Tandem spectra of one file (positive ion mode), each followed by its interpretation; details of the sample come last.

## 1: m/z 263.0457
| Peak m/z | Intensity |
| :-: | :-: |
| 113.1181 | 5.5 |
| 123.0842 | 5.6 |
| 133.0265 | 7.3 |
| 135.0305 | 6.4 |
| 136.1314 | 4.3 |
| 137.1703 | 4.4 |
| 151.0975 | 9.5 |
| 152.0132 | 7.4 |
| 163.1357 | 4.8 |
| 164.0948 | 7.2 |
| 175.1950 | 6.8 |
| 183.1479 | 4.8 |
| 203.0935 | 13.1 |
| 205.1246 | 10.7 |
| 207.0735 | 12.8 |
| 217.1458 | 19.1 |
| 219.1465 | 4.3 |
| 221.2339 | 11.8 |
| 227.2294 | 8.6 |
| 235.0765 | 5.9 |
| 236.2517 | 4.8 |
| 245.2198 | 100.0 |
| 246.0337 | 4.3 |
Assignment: Ion formula probably C13H12O4P+. This scan alone may not settle the call. Some main peaks are unassigned, so the spectrum may be mixed. RT = 8.8 min

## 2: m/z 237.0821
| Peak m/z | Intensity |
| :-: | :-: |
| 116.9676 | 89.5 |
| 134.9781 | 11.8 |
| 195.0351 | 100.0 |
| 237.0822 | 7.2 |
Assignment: Probably not a sample metabolite as such: calcium adduct ion, CaC8H21O3S+. (p = 0.93). RT = 8.8 min

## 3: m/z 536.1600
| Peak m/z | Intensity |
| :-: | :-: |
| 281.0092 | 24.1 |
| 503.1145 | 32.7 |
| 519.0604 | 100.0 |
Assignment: Likely siloxane background ion. This scan alone may not settle the call. (p = 0.93). RT = 7.8 min

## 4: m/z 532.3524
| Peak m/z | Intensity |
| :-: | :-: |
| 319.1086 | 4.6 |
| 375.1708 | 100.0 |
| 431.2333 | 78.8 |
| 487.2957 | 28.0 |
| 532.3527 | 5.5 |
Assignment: Neutral losses: C2H7N to 487.2957. Tentative formulas, best first: C31H51NO4P+ (score 0.37, explains 100%). RT = 8.4 min

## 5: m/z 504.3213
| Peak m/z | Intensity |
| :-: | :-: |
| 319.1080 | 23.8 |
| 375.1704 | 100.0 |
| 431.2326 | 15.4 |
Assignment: Ion C29H47NO4P+, likely [M+NH4]+ of C29H43O4P; structure open. (p = 0.74). RT = 8.6 min.
Candidates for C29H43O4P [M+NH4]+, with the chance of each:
  CC(C)(C)c1cc2c(c(C(C)(C)C)c1)OP(=O)(O)Oc1c(cc(C(C)(C)C)cc1C(C)(C)C)C2: 0.37
  other: 0.63
Fragment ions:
  m/z 319.1080 C17H20O4P+
  m/z 375.1704 C21H28O4P+
  m/z 431.2326 C25H36O4P+ (C4H11N lost)

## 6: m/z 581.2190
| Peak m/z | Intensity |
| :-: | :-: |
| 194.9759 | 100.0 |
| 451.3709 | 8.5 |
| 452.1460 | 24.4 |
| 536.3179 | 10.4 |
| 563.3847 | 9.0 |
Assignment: Tentative formulas, best first: C28H37O13+ (score 0.11, explains 34%). RT = 8.1 min

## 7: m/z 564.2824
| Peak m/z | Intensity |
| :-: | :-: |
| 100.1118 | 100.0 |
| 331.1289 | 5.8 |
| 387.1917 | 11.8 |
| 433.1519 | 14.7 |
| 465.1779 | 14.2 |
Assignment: By mass alone: 100.1118 C6H14N+. Tentative formulas, best first: C35H38N3O4+ (score 0.19, explains 96%). RT = 7.4 min

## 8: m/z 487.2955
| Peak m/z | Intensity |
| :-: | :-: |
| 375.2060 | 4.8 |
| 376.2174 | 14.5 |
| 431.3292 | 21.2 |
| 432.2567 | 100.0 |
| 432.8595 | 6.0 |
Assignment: Ion C29H44O4P+, likely [M+H]+ of C29H43O4P; structure open. This scan alone may not settle the call. (p = 0.75). RT = 8.8 min.
Candidates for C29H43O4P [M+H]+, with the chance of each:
  CC(C)(C)c1cc2c(c(C(C)(C)C)c1)OP(=O)(O)Oc1c(cc(C(C)(C)C)cc1C(C)(C)C)C2: 0.38
  CC(C)(C)c1ccc2c(C(C)(C)C)c1Cc1c(C(C)(C)C)ccc(c1C(C)(C)C)OP(=O)(O)O2: 0.03
  COP1(=O)Oc2c(cc(C(C)(C)C)cc2C(C)(C)C)-c2cc(C(C)(C)C)cc(C(C)(C)C)c2O1: 0.03
  CC(C)(C)c1cc2c(c(C(C)(C)C)c1)Cc1c(cc(C(C)(C)C)cc1C(C)(C)C)OP(=O)(O)O2: 0.03
  other: 0.53
Fragment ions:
  m/z 375.2060 C22H32O3P+

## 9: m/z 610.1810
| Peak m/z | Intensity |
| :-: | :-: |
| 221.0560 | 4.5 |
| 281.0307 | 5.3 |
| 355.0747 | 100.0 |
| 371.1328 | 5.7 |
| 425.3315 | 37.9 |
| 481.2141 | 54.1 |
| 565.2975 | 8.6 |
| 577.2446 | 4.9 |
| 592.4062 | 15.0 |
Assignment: Likely siloxane background ion. This scan alone may not settle the call. (p = 0.93). RT = 8.2 min

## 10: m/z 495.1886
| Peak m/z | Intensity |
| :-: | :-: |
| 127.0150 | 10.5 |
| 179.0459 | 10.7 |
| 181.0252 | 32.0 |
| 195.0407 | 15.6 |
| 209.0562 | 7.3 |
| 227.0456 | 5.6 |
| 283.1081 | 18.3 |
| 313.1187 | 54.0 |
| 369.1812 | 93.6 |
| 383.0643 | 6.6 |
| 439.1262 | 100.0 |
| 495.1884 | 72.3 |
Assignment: Neutral losses: C4H8 to 439.1262. Tentative formulas, best first: C21H37O9P2+ (score 0.81, explains 100%). If right, neutral C21H36O9P2, [M+H]+. Under C21H37O9P2+: main product ions: 439.1262 C17H29O9P2+, 383.0643 C13H21O9P2+, 369.1812 C19H30O5P+, 313.1187 C15H22O5P+, 283.1081 C14H20O4P+, 227.0456 C10H12O4P+, 209.0562 C7H14O5P+, 195.0407 C6H12O5P+, 181.0252 C5H10O5P+, 179.0459 C6H12O4P+, 127.0150 C2H8O4P+. RT = 7.5 min

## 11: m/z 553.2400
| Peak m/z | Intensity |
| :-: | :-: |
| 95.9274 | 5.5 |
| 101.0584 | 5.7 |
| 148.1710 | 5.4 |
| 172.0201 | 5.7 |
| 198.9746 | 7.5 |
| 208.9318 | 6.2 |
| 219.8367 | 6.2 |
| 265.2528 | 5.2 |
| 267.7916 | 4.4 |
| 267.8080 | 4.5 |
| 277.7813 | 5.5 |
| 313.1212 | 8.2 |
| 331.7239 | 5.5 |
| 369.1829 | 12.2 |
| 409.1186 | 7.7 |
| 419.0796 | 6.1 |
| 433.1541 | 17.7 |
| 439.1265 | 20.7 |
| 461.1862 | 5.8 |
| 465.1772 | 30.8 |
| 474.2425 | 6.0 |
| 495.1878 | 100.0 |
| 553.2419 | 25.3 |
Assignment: Tentatively DDR1-IN-1, CCN1CCN(Cc2ccc(C(=O)Nc3ccc(C)c(Oc4ccc5c(c4)CC(=O)N5)c3)cc2C(F)(F)F)CC1 (C30H31F3N4O3, [M+H]+). (p = 0.70). RT = 7.6 min.
Candidates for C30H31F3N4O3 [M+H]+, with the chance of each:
  DDR1-IN-1, CCN1CCN(Cc2ccc(C(=O)Nc3ccc(C)c(Oc4ccc5c(c4)CC(=O)N5)c3)cc2C(F)(F)F)CC1: 0.70
  other: 0.30
Fragment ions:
  m/z 409.1186 C28H16F3+
  m/z 439.1265 C24H18F3N2O3+
  m/z 465.1772 C27H24F3N2O2+ (C3H8N2O lost)
  m/z 495.1878 C28H26F3N2O3+ (C2H6N2 lost)
  m/z 553.2419 C30H32F3N4O3+ (precursor)

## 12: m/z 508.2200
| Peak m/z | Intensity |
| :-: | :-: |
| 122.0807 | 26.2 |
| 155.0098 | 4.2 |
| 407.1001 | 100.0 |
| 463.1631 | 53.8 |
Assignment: Neutral losses: C2H7N to 463.1631. By mass alone: 122.0807 C4H12NO3+. RT = 7.6 min

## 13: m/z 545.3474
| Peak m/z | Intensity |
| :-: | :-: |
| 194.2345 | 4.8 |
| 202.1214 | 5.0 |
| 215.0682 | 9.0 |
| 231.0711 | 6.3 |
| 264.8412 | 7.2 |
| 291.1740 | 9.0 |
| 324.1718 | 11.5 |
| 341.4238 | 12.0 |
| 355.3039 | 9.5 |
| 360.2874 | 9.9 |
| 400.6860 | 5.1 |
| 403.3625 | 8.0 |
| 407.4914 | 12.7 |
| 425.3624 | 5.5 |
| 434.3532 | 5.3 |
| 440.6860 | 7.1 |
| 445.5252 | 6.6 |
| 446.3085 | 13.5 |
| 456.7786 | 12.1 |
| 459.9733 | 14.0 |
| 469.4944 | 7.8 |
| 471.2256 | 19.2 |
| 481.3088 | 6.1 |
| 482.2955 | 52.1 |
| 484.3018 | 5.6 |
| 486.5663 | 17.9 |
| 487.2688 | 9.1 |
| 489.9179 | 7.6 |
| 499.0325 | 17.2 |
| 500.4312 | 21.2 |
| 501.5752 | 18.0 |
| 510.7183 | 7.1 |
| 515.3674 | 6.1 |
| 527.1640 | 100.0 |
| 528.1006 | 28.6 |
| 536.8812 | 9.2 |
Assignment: Ion formula probably C31H50N2O4P+. Another ion of the same compound would help confirm this. Some main peaks are unassigned, so the spectrum may be mixed. RT = 8.5 min

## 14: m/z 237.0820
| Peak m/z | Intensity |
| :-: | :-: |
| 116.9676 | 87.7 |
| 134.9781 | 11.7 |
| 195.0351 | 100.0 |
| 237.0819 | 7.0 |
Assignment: Probably not a sample metabolite as such: calcium adduct ion, CaC8H21O3S+. (p = 0.93). RT = 7.7 min

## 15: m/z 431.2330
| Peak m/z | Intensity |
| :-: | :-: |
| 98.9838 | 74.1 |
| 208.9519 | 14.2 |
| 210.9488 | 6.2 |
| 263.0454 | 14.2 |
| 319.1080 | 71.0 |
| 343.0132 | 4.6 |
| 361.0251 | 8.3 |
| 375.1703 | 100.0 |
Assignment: Neutral losses: C4H8 to 375.1703. Tentative formulas, best first: C25H36O4P+ (score 0.12, explains 61%). RT = 8.7 min

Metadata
Sample origin: Mus musculus
MS platform: LTQ Orbitrap Velos
Time: 4 days
Method: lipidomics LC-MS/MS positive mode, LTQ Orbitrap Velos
Material: lung
Data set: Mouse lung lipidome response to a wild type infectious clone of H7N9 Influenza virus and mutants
Keywords: omics, lipidomics, H7N9
MassIVE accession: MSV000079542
